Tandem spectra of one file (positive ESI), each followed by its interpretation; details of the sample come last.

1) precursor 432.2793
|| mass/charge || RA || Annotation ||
|| 133.0860 || 100 || C6H13O3+ (*CCOCCOCCO) ||
|| 177.0549 || 28 || C10H9O3+ ||
|| 177.1099 || 75 ||  ||
|| 218.0421 || 48 ||  ||
|| 273.1647 || 36 ||  ||
|| 415.2534 || 59 || C18H39O10+ (NH3 lost) ||
Interpretation: Likely Nonaethylene glycol, OCCOCCOCCOCCOCCOCCOCCOCCOCCO (C18H38O10, [M+NH4]+). Likely class: Organooxygen compounds. Observed at 2.4 min.
Chance of each structure for C18H38O10 [M+NH4]+: Nonaethylene glycol, OCCOCCOCCOCCOCCOCCOCCOCCOCCO 86%; other 14%

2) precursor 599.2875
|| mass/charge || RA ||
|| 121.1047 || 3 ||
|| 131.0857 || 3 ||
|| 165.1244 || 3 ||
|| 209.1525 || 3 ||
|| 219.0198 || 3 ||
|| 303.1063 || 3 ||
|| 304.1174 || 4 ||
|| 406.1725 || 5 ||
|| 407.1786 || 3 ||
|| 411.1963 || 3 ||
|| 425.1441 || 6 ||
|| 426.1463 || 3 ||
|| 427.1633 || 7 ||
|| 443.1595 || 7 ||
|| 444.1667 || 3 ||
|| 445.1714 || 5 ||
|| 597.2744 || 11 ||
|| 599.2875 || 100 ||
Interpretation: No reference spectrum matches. No formula scored well. Low-mass fragments fit 131.0857 C10H11+. Observed at 2.3 min.

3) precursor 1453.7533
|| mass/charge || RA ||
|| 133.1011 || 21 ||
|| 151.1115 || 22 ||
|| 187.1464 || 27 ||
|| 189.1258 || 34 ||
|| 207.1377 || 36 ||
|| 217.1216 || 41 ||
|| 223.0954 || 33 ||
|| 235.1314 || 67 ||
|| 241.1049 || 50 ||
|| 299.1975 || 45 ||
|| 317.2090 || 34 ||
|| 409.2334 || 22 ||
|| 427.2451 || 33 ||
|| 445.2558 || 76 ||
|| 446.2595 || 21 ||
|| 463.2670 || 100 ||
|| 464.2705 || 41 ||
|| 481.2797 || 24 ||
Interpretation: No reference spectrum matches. No formula scored well. Low-mass fragments fit 133.1011 C10H13+. Observed at 3.7 min.

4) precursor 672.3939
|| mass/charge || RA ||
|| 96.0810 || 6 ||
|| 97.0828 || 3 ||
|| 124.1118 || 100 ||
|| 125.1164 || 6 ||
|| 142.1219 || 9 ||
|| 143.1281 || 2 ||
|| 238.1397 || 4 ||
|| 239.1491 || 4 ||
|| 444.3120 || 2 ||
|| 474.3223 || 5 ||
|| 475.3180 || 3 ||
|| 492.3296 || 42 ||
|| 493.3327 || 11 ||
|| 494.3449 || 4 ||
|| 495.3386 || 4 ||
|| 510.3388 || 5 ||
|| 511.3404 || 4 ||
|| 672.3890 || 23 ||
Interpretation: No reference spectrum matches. Tentative formulas, best first: C34H58NO12+, score 0.20. Losses from the precursor: C6H12O6 to 492.3296. Low-mass fragments fit 124.1118 C8H14N+, 96.0810 C6H10N+. Observed at 2.6 min.

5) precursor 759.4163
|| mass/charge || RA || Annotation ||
|| 105.0704 || 35 || C8H9+ ||
|| 109.1015 || 46 || C8H13+ ||
|| 129.0539 || 66 || C6H9O3+ ||
|| 133.1014 || 45 || C10H13+ ||
|| 135.1179 || 38 || C10H15+ ||
|| 145.1007 || 40 || C11H13+ ||
|| 147.0655 || 33 || C6H11O4+ ||
|| 147.1165 || 47 || C11H15+ ||
|| 149.1315 || 43 || C11H17+ ||
|| 159.1168 || 39 || C12H15+ ||
|| 161.1320 || 48 || C12H17+ ||
|| 173.1312 || 50 || C13H17+ ||
|| 175.1466 || 59 || C13H19+ ||
|| 187.1462 || 52 ||  ||
|| 201.1633 || 32 || C15H21+ ||
|| 213.1620 || 39 || C16H21+ ||
|| 269.2254 || 100 || C20H29+ ||
|| 287.2345 || 59 || C20H31O+ ||
Interpretation: Ion C38H63O15+, likely [M+H]+ of C38H62O15; structure open. Likely class: Prenol lipids. Observed at 3.5 min.

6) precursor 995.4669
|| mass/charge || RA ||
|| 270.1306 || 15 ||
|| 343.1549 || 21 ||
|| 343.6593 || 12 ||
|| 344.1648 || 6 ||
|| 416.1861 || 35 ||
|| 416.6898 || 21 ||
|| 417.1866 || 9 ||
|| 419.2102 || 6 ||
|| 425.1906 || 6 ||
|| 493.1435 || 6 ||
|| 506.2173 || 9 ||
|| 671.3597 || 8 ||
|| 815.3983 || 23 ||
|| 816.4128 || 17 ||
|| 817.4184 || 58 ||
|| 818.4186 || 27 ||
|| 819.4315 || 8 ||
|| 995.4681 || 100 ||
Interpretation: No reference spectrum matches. No formula scored well. Losses from the precursor: C6H8O6 to 819.4315, C6H12O6 to 815.3983, C12H20O10 to 671.3597. Observed at 3.0 min.

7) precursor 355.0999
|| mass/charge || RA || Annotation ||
|| 135.0430 || 14 || C8H7O2+ (*C=Cc1ccc(O)c(O)c1) ||
|| 145.0277 || 12 || C9H5O2+ ||
|| 163.0383 || 100 || C9H7O3+ caffeoyl acylium ||
|| 192.0744 || 9 ||  ||
Interpretation: Likely Chlorogenic Acid, O=C(C=Cc1ccc(O)c(O)c1)OC1CC(O)(C(=O)O)CC(O)C1O (C16H18O9, [M+H]+). Likely class: Cinnamic acids and derivatives. Observed at 1.2 min.
Chance of each structure for C16H18O9 [M+H]+: Chlorogenic Acid, O=C(C=Cc1ccc(O)c(O)c1)OC1CC(O)(C(=O)O)CC(O)C1O 86%; Cryptochlorogenic acid, O=C(C=Cc1ccc(O)c(O)c1)OC1C(O)CC(O)(C(=O)O)CC1O 4%; other 10%

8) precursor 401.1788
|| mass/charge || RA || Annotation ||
|| 113.0268 || 4 ||  ||
|| 121.0650 || 9 || C8H9O+ ||
|| 123.0817 || 6 ||  ||
|| 133.1016 || 10 || C10H13+ ||
|| 135.0445 || 6 || C8H7O2+ ||
|| 135.0806 || 5 || C9H11O+ ||
|| 147.1158 || 25 || C11H15+ ||
|| 157.1000 || 6 || C12H13+ ||
|| 159.1155 || 9 || C12H15+ ||
|| 163.0393 || 18 || C9H7O3+ ||
|| 175.1111 || 49 || C12H15O+ ||
|| 176.1125 || 8 ||  ||
|| 177.1265 || 7 || C12H17O+ ||
|| 193.1212 || 10 || C12H17O2+ ||
|| 203.1046 || 11 ||  ||
|| 207.1393 || 5 || C13H19O2+ ||
|| 221.1162 || 100 || C13H17O3+ ||
|| 222.1198 || 14 ||  ||
Interpretation: Ion C19H29O9+, likely [M+H]+ of C19H28O9; structure open. Observed at 2.1 min.

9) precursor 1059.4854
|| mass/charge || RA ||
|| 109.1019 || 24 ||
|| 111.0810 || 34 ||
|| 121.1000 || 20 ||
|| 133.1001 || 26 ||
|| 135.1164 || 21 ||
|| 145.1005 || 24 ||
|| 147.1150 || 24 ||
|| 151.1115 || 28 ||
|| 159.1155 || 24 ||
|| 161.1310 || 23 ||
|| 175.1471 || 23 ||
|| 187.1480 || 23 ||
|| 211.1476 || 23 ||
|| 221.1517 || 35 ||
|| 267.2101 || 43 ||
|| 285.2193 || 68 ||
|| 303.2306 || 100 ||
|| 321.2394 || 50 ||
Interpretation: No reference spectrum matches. No formula scored well. Low-mass fragments fit 135.1164 C10H15+, 111.0810 C7H11O+, 109.1019 C8H13+. Observed at 3.1 min.

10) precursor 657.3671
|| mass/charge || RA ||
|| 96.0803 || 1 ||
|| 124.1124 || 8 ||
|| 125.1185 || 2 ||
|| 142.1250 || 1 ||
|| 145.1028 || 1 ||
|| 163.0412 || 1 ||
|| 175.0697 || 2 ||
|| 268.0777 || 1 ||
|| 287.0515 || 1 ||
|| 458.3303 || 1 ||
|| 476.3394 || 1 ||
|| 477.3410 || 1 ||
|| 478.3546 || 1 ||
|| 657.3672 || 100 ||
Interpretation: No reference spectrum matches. No formula scored well. Low-mass fragments fit 124.1124 C8H14N+, 96.0803 C6H10N+. Observed at 2.9 min.

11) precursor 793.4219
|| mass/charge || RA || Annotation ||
|| 109.1021 || 45 || C8H13+ ||
|| 111.0803 || 55 || C7H11O+ ||
|| 119.0863 || 44 || C9H11+ ||
|| 133.1009 || 54 || C10H13+ ||
|| 135.1160 || 58 || C10H15+ ||
|| 145.1009 || 82 || C11H13+ ||
|| 147.1161 || 44 || C11H15+ ||
|| 151.1112 || 50 || C10H15O+ ||
|| 159.1158 || 51 || C12H15+ ||
|| 161.1322 || 54 || C12H17+ ||
|| 173.1324 || 47 || C13H17+ ||
|| 199.1466 || 45 || C15H19+ ||
|| 211.1472 || 44 || C16H19+ ||
|| 221.1518 || 64 || C14H21O2+ ||
|| 267.2100 || 81 || C20H27+ ||
|| 285.2202 || 67 || C20H29O+ ||
|| 303.2292 || 100 || C20H31O2+ ||
|| 321.2408 || 56 || C20H33O3+ ||
Interpretation: Tentative composition C38H65O17+. Observed at 3.0 min.

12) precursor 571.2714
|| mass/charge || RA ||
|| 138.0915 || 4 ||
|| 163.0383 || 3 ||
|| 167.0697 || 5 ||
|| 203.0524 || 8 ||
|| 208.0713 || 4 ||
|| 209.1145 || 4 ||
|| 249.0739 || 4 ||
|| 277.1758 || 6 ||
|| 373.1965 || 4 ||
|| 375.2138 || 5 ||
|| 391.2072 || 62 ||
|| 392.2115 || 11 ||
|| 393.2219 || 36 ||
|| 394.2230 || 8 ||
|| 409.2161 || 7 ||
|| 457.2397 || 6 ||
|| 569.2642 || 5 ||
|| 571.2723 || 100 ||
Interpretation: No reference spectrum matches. No formula scored well. Losses from the precursor: C6H10O5 to 409.2161, C6H12O6 to 391.2072. Observed at 2.7 min.

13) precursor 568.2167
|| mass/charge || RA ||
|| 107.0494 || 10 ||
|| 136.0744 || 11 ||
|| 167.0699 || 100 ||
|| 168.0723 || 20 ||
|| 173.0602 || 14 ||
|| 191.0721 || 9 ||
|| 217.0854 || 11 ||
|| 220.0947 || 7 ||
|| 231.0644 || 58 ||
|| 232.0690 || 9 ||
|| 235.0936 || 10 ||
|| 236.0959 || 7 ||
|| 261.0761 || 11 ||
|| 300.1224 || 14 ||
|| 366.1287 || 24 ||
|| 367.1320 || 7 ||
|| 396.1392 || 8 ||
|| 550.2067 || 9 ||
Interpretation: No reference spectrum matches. No formula scored well. Observed at 3.0 min.

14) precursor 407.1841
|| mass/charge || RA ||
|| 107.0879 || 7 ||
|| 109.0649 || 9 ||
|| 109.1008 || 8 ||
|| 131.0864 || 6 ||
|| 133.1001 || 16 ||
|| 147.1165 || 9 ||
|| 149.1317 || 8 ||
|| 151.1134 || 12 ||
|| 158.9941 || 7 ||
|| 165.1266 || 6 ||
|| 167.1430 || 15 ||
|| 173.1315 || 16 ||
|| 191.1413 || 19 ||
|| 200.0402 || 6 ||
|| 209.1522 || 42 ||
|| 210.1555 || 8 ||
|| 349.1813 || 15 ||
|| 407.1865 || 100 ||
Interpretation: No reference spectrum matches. No formula scored well. Low-mass fragments fit 147.1165 C11H15+, 131.0864 C10H11+, 109.1008 C8H13+. Observed at 2.3 min.

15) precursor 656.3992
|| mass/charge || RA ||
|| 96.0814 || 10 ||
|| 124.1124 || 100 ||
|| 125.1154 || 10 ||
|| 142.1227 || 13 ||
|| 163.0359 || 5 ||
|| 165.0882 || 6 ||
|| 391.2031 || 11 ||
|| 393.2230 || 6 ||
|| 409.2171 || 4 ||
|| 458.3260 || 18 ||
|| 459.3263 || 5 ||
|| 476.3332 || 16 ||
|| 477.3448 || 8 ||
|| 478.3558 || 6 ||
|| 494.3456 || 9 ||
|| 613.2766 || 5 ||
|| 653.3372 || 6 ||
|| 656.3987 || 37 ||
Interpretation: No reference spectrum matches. No formula scored well. Losses from the precursor: C6H12O6 to 476.3332. Low-mass fragments fit 124.1124 C8H14N+, 96.0814 C6H10N+. Observed at 2.8 min.

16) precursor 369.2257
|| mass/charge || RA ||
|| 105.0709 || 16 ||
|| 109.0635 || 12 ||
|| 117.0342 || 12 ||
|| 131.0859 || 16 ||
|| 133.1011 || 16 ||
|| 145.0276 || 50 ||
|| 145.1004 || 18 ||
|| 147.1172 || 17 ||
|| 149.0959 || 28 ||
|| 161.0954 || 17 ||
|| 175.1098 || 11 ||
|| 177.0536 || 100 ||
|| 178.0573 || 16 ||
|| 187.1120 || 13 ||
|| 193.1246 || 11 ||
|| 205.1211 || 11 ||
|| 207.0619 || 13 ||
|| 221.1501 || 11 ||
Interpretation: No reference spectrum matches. No formula scored well. Low-mass fragments fit 147.1172 C11H15+, 133.1011 C10H13+, 131.0859 C10H11+, 105.0709 C8H9+. Observed at 2.7 min.

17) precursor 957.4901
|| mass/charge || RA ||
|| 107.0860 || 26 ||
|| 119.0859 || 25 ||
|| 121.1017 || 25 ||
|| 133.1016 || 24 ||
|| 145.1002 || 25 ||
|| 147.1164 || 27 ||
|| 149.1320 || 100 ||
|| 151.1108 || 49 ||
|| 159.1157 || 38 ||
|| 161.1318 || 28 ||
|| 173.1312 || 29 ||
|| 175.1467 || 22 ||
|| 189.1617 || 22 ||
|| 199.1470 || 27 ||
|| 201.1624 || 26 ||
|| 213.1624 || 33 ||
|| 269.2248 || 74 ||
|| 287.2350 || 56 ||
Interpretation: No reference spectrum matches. No formula scored well. Low-mass fragments fit 149.1320 C11H17+, 147.1164 C11H15+, 133.1016 C10H13+, 121.1017 C9H13+, 119.0859 C9H11+, 107.0860 C8H11+. Observed at 3.2 min.

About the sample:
Sample origin: Capsicum annuum
MS platform: maXis
Preparation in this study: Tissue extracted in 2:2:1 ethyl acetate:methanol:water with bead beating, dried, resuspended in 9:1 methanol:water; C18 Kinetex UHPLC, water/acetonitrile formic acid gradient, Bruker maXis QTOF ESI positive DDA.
This injection: material: leaf; method: maXis QTOF, C18, positive mode
Title: 3D Nightshade MaXis
MassIVE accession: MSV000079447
